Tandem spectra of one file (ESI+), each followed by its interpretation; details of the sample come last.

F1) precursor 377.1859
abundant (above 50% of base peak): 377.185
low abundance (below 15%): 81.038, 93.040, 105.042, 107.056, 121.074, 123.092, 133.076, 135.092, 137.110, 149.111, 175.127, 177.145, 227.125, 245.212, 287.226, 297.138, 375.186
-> By mass alone: 133.076 C8H9N2+, 123.092 C7H11N2+. Observed at 3.3 min.

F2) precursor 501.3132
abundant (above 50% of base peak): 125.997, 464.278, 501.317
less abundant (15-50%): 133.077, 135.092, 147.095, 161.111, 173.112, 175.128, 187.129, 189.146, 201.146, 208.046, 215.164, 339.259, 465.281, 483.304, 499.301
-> Precursor loses C6H10O5 to 339.259. By mass alone: 135.092 C8H11N2+. Observed at 3.9 min.

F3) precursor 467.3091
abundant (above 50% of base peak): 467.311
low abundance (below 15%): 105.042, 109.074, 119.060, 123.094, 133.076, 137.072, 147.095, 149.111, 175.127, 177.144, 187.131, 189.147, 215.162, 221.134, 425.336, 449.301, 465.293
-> By mass alone: 133.076 C8H9N2+, 119.060 C7H7N2+. Observed at 5.5 min.

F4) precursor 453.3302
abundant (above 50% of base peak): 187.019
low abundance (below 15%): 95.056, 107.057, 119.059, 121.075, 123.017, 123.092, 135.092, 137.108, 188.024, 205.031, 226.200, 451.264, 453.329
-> By mass alone: 135.092 C8H11N2+, 123.092 C7H11N2+. Observed at 7.5 min.

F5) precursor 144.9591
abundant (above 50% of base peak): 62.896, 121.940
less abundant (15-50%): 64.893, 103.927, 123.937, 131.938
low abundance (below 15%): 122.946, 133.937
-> Likely inorganic or metal-containing ion. Estimated probability 0.80. Observed at 9.3 min.

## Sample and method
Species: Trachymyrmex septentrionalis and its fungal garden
Instrument: impact HD
Run details: material: fungus garden; extract: dichloromethane:methanol 2:1; latitude and longitude as deposited: 39.78 N, 74.63 W
Dataset: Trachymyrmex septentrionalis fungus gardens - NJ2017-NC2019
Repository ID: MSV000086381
